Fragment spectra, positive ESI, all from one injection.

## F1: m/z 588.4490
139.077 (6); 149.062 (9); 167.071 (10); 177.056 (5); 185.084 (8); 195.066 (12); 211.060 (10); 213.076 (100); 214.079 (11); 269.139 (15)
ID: C32H62NO8+; most likely C32H58O8 as [M+NH4]+. No structure assigned. (p = 0.88). Observed at 6.1 min.
Structure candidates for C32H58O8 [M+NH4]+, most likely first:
  0.27 tris(2-ethylhexyl) 2-acetyloxypropane-1,2,3-tricarboxylate, CCCCC(CC)COC(=O)CC(CC(=O)OCC(CC)CCCC)(OC(C)=O)C(=O)OCC(CC)CCCC
  0.73 not listed
Peak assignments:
  167.071 C9H11O3+
  195.066 C10H11O4+
  211.060 C10H11O5+
  213.076 C10H13O5+
  269.139 C14H21O5+

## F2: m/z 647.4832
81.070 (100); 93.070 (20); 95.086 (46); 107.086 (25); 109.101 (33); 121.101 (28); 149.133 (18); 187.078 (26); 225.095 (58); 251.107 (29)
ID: Best ion formula, uncertain: C46H63O2+. (p = 0.58). Observed at 6.1 min.
Peak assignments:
  81.070 C6H9+
  93.070 C7H9+
  95.086 C7H11+
  107.086 C8H11+
  109.101 C8H13+
  121.101 C9H13+
  149.133 C11H17+
  251.107 C17H15O2+

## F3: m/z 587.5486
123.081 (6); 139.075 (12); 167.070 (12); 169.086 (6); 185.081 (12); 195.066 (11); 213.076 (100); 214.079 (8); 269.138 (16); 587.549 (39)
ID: Composition C36H72N2NaO2+; not identified further. Another ion of the same compound would help confirm this. Observed at 6.1 min.

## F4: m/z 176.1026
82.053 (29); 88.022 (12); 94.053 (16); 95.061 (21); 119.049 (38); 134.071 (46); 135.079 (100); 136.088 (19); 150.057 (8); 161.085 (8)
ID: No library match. No confident formula. Observed at 6.1 min.

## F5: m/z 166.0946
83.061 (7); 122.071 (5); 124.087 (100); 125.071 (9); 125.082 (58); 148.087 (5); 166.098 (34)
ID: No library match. No confident formula. By mass alone: 125.082 C5H9N4+, 124.087 C6H10N3+, 83.061 C4H7N2+. Observed at 6.1 min.

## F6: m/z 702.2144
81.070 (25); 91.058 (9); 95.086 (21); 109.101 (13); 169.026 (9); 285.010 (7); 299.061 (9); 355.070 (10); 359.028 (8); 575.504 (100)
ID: Likely siloxane background ion. A better scan would help confirm this. (p = 0.93). Observed at 6.1 min.

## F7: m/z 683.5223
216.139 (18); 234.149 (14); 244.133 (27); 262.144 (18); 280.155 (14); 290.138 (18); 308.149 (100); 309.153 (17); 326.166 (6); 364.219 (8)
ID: Best ion formula, uncertain: C38H71N2O8+. (p = 0.58). Observed at 6.1 min.
Peak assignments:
  216.139 C14H18NO+
  234.149 C14H20NO2+
  244.133 C15H18NO2+
  262.144 C15H20NO3+
  280.155 C15H22NO4+
  290.138 C16H20NO4+
  308.149 C16H22NO5+

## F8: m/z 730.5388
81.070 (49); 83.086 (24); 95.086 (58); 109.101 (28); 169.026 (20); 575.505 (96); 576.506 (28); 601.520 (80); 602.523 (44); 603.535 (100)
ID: C40H77NO8P+; most likely C40H76NO8P as [M+H]+. No structure assigned. A better scan would help confirm this. (p = 0.90). Observed at 6.1 min.
Structure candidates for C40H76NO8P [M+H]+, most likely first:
  0.09 PE-NMe(18:2(9Z,12Z)/16:0), CCCCCC=CCC=CCCCCCCCC(=O)OCC(COP(=O)(O)OCCNC)OC(=O)CCCCCCCCCCCCCCC
  0.05 PE-NMe(16:0/18:2(9Z,12Z)), CCCCCC=CCC=CCCCCCCCC(=O)OC(COC(=O)CCCCCCCCCCCCCCC)COP(=O)(O)OCCNC
  0.86 not listed
Peak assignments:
  81.070 C6H9+
  83.086 C6H11+
  95.086 C7H11+
  109.101 C8H13+
  169.026 C4H10O5P+
  575.505 C37H67O4+ (C3H10NO4P lost)
  601.520 C39H69O4+ (CH8NO4P lost)
  603.535 C39H71O4+ (CH6NO4P lost)

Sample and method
The study covers: Zea mays, Bacillus subtilis
Mass spectrometer: Q-Exactive
Preparation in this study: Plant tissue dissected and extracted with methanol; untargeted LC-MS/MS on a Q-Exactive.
Extract: methanol
Project: Corn-Bacillus Interaction V
Repository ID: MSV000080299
